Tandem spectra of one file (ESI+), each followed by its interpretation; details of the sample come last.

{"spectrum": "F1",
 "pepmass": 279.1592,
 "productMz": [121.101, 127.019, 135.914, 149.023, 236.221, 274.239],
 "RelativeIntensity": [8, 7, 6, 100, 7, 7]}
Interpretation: Tentatively Dibutyl phthalate, CCCCOC(=O)c1ccccc1C(=O)OCCCC or a related isomer (C16H22O4, [M+H]+). Likely class: Benzene and substituted derivatives. Retention 43.5 min.
Structure candidates for C16H22O4 [M+H]+, most likely first: Dibutyl phthalate, CCCCOC(=O)c1ccccc1C(=O)OCCCC, p=0.52; Diisobutyl phthalate, CC(C)COC(=O)c1ccccc1C(=O)OCC(C)C, p=0.05; Octyl hydrogen phthalate, CCCCCCCCOC(=O)c1ccccc1C(=O)O, p=0.04; none of these, p=0.39
Annotated peaks: 149.023: C8H5O3+ loss of C8H18O; 121.101: C9H13+ loss of C7H10O4

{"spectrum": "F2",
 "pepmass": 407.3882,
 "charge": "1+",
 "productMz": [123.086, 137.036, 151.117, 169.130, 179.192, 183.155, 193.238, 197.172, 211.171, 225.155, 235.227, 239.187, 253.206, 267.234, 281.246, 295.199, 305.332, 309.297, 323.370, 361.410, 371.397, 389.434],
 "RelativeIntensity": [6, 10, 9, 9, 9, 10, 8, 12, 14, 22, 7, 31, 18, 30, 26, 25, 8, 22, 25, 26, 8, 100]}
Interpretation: Ion formula C27H51O2+; adduct and structure open. This scan alone may not settle the call. Much of the strong signal is not assigned to this ion. Retention 46.4 min.

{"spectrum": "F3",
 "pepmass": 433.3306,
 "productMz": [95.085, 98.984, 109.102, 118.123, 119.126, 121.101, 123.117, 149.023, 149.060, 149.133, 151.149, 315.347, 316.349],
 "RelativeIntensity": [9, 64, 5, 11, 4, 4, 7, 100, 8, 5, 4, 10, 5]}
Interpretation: Ion formula probably C27H45O4+. Retention 47.1 min.
Structure candidates for C27H44O4 [M+H]+, most likely first: 2-O-decyl 1-O-nonyl benzene-1,2-dicarboxylate, CCCCCCCCCCOC(=O)c1ccccc1C(=O)OCCCCCCCCC, p=0.16; none of these, p=0.84
Annotated peaks: 151.149: C11H19+; 149.133: C11H17+; 149.060: C9H9O2+; 149.023: C8H5O3+; 123.117: C9H15+; 121.101: C9H13+; 109.102: C8H13+; 95.085: C7H11+

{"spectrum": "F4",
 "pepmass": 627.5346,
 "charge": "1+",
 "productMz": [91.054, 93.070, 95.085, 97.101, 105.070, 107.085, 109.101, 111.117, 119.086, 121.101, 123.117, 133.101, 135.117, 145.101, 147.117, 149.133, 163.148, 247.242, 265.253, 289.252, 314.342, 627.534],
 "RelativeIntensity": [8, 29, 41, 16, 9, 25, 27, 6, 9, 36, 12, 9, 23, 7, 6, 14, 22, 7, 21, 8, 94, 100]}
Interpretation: Ion formula probably C41H71O4+. Retention 45.9 min.
Annotated peaks: 627.534: C41H71O4+ (precursor); 289.252: C20H33O+; 265.253: C18H33O+; 247.242: C18H31+; 163.148: C12H19+; 149.133: C11H17+; 147.117: C11H15+; 145.101: C11H13+; 135.117: C10H15+; 133.101: C10H13+; 123.117: C9H15+; 121.101: C9H13+; 119.086: C9H11+; 111.117: C8H15+; 109.101: C8H13+; 107.085: C8H11+; 105.070: C8H9+; 97.101: C7H13+; 95.085: C7H11+; 93.070: C7H9+; 91.054: C7H7+

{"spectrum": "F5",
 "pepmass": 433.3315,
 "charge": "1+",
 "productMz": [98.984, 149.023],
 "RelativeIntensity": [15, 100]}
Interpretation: Ion formula probably C27H45O4+. Retention 44.7 min.
Structure candidates for C27H44O4 [M+H]+, most likely first: 2-O-decyl 1-O-nonyl benzene-1,2-dicarboxylate, CCCCCCCCCCOC(=O)c1ccccc1C(=O)OCCCCCCCCC, p=0.16; none of these, p=0.84
Annotated peaks: 149.023: C8H5O3+

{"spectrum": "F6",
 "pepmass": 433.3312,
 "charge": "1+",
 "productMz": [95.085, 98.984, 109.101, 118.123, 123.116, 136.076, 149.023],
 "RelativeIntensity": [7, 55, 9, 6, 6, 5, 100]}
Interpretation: Ion formula probably C27H45O4+. Retention 45.8 min.
Structure candidates for C27H44O4 [M+H]+, most likely first: 2-O-decyl 1-O-nonyl benzene-1,2-dicarboxylate, CCCCCCCCCCOC(=O)c1ccccc1C(=O)OCCCCCCCCC, p=0.16; none of these, p=0.84
Annotated peaks: 149.023: C8H5O3+; 123.116: C9H15+; 109.101: C8H13+; 95.085: C7H11+

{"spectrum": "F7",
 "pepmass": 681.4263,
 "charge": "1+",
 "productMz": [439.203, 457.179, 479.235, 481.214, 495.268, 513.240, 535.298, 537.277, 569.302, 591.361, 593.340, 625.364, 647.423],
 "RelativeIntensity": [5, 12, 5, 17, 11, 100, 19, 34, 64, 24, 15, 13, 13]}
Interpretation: Neutral losses: C4H8 to 625.364. Candidate ion formulas, none certain: C41H62O6P+, score 0.16. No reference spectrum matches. Retention 46.8 min.

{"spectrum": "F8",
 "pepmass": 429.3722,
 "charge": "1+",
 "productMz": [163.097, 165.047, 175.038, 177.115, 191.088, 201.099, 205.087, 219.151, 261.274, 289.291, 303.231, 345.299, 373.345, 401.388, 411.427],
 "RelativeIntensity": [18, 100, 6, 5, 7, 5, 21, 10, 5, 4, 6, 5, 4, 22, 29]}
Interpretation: Ion formula C29H49O2+; adduct and structure open. This scan alone may not settle the call. Much of the strong signal is not assigned to this ion. Retention 45.9 min.

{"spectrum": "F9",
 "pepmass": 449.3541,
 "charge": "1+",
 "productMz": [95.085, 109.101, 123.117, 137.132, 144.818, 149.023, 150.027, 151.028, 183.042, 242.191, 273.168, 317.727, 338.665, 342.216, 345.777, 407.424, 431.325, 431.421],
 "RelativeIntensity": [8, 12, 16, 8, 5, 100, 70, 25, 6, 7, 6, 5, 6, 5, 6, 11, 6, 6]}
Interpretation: Low-mass fragments fit 137.132 C10H17+, 123.117 C9H15+, 109.101 C8H13+, 95.085 C7H11+. Formula: undetermined. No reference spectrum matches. Retention 46.5 min.

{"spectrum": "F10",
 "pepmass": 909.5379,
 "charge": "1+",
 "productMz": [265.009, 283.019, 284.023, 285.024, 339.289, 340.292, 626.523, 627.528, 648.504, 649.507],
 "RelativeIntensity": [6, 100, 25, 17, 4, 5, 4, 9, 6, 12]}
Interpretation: A weak lead: PI 38:5, C47H81O13P, [M+Na]+. The selected precursor is its M+2 isotope peak. Retention 43.6 min.

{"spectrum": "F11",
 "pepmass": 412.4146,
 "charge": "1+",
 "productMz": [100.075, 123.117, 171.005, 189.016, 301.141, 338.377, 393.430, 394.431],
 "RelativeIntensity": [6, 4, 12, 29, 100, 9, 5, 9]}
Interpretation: Ion formula probably C26H54NO2+. This scan alone may not settle the call. Much of the strong signal is not assigned to this ion. Retention 46.7 min.

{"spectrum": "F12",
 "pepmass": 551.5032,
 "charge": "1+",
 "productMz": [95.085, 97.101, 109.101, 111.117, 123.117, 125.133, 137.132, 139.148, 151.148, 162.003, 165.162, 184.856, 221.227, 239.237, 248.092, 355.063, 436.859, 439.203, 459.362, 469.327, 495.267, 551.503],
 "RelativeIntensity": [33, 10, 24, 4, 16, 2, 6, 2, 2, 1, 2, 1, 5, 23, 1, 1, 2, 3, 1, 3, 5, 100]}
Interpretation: Ion formula C35H67O4+; adduct and structure open. Retention 46.9 min.
Annotated peaks: 551.503: C35H67O4+ (precursor); 239.237: C16H31O+; 221.227: C16H29+; 151.148: C11H19+; 139.148: C10H19+; 137.132: C10H17+; 125.133: C9H17+; 123.117: C9H15+; 111.117: C8H15+; 109.101: C8H13+; 97.101: C7H13+; 95.085: C7H11+

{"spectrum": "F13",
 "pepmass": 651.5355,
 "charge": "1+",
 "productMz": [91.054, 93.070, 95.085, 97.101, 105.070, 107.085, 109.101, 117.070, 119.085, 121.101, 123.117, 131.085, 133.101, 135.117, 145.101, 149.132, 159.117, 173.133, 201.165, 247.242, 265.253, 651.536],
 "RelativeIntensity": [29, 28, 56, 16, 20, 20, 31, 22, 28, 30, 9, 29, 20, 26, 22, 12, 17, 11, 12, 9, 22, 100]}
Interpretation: Likely formula C43H72O5 ([M+H-H2O]+, ion C43H71O4+). Likely class: Glycerolipids. Retention 44.5 min.
Annotated peaks: 651.536: C43H71O4+ (precursor); 265.253: C18H33O+; 247.242: C18H31+; 201.165: C15H21+; 173.133: C13H17+; 159.117: C12H15+; 149.132: C11H17+; 145.101: C11H13+; 135.117: C10H15+; 133.101: C10H13+; 131.085: C10H11+; 123.117: C9H15+; 121.101: C9H13+; 119.085: C9H11+; 117.070: C9H9+; 109.101: C8H13+; 107.085: C8H11+; 105.070: C8H9+; 97.101: C7H13+; 95.085: C7H11+; 93.070: C7H9+; 91.054: C7H7+

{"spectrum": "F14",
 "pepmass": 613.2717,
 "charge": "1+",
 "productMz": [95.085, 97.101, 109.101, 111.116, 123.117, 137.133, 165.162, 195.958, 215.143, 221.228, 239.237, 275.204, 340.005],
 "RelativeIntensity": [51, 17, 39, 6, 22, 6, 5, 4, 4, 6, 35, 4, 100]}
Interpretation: Low-mass fragments fit 137.133 C10H17+, 123.117 C9H15+, 111.116 C8H15+, 109.101 C8H13+, 97.101 C7H13+, 95.085 C7H11+. Formula: undetermined. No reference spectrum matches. Retention 47.2 min.

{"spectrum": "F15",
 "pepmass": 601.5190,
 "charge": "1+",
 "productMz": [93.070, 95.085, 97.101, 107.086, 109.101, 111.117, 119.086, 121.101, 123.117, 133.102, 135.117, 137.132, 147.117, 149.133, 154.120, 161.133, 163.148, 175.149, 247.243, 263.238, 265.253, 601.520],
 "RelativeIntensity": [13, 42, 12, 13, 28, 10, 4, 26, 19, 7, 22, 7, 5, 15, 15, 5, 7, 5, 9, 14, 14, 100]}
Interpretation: Likely formula C39H70O5 ([M+H-H2O]+, ion C39H69O4+). Retention 44.5 min.
Annotated peaks: 601.520: C39H69O4+ (precursor); 265.253: C18H33O+; 263.238: C18H31O+; 247.243: C18H31+; 175.149: C13H19+; 163.148: C12H19+; 161.133: C12H17+; 149.133: C11H17+; 147.117: C11H15+; 137.132: C10H17+; 135.117: C10H15+; 133.102: C10H13+; 123.117: C9H15+; 121.101: C9H13+; 119.086: C9H11+; 111.117: C8H15+; 109.101: C8H13+; 107.086: C8H11+; 97.101: C7H13+; 95.085: C7H11+; 93.070: C7H9+

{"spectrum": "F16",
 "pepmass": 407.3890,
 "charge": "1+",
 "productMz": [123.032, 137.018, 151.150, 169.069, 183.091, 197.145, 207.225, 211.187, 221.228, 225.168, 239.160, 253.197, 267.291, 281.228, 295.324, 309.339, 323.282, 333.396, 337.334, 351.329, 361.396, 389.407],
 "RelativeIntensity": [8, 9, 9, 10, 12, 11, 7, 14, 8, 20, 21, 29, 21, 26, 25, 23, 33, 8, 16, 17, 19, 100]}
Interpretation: Ion formula C27H51O2+; adduct and structure open. This scan alone may not settle the call. Much of the strong signal is not assigned to this ion. Retention 47.5 min.

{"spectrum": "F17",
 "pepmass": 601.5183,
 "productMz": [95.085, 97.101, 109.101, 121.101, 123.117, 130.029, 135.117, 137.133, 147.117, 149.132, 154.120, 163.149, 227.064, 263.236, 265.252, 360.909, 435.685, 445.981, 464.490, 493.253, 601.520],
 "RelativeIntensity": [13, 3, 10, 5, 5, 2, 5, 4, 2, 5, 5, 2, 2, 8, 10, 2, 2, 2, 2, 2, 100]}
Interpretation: Likely formula C39H70O5 ([M+H-H2O]+, ion C39H69O4+). Likely class: Glycerolipids. Retention 43.6 min.
Annotated peaks: 601.520: C39H69O4+ (precursor); 265.252: C18H33O+; 263.236: C18H31O+; 149.132: C11H17+; 147.117: C11H15+; 137.133: C10H17+; 135.117: C10H15+; 123.117: C9H15+; 121.101: C9H13+; 109.101: C8H13+; 97.101: C7H13+; 95.085: C7H11+

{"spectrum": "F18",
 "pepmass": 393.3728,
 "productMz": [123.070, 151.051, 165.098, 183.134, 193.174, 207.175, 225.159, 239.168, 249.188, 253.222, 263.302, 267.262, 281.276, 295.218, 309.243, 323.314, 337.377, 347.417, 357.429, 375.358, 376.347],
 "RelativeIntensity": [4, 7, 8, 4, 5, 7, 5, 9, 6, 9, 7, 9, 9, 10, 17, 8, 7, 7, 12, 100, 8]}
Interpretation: Ion formula probably C26H49O2+. This scan alone may not settle the call. Retention 43.8 min.

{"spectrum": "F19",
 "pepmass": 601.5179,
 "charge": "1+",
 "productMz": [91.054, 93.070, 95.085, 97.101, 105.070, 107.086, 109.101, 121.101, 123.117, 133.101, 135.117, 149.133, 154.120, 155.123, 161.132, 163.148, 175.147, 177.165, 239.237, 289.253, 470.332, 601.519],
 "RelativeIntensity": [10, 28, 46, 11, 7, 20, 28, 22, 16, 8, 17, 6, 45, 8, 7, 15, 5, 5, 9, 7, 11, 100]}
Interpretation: Ion formula probably C39H69O4+. Retention 45.7 min.
Annotated peaks: 601.519: C39H69O4+ (precursor); 289.253: C20H33O+; 239.237: C16H31O+; 175.147: C13H19+; 163.148: C12H19+; 161.132: C12H17+; 149.133: C11H17+; 135.117: C10H15+; 133.101: C10H13+; 123.117: C9H15+; 121.101: C9H13+; 109.101: C8H13+; 107.086: C8H11+; 105.070: C8H9+; 97.101: C7H13+; 95.085: C7H11+; 93.070: C7H9+; 91.054: C7H7+

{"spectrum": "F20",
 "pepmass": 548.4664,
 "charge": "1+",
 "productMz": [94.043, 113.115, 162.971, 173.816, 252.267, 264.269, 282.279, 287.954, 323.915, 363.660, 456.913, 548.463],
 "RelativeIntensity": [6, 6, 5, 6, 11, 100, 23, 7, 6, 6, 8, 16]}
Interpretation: Candidate ion formulas, none certain: C34H62NO4+, score 0.15. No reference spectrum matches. Retention 46.1 min.

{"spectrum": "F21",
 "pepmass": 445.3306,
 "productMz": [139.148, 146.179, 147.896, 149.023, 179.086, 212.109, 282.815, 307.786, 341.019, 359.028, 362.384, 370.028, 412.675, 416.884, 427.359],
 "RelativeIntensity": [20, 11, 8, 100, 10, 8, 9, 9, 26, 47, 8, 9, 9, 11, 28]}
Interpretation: Ion formula probably C28H45O4+. Retention 44.1 min.
Structure candidates for C28H44O4 [M+H]+, most likely first: CCCCCCC=CCCOC(=O)c1ccccc1C(=O)OCCCCCCCCCC (in silico), p=0.09; 1-O-nonyl 2-O-[(E)-undec-2-enyl] benzene-1,2-dicarboxylate, CCCCCCCCC=CCOC(=O)c1ccccc1C(=O)OCCCCCCCCC, p=0.05; CCC=CCCOC(=O)c1ccccc1C(=O)OCCCCCCCCCCCCCC, p=0.03; none of these, p=0.83
Annotated peaks: 179.086: C14H11+; 149.023: C8H5O3+; 139.148: C10H19+

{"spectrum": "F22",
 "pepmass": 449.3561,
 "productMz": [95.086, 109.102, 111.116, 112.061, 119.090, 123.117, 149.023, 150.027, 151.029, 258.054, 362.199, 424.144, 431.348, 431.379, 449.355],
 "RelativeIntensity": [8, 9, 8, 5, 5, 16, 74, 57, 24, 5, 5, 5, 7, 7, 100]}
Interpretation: Low-mass fragments fit 123.117 C9H15+, 111.116 C8H15+, 109.102 C8H13+, 95.086 C7H11+. Formula: undetermined. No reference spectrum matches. Retention 47.6 min.

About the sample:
Organism or sample type: Homo sapiens
MS platform: LTQ Orbitrap Velos
Method: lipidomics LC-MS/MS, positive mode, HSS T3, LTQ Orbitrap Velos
Treatment: icMERS-CoV infection
Material: primary lung fibroblasts
Time: 12 h
Project: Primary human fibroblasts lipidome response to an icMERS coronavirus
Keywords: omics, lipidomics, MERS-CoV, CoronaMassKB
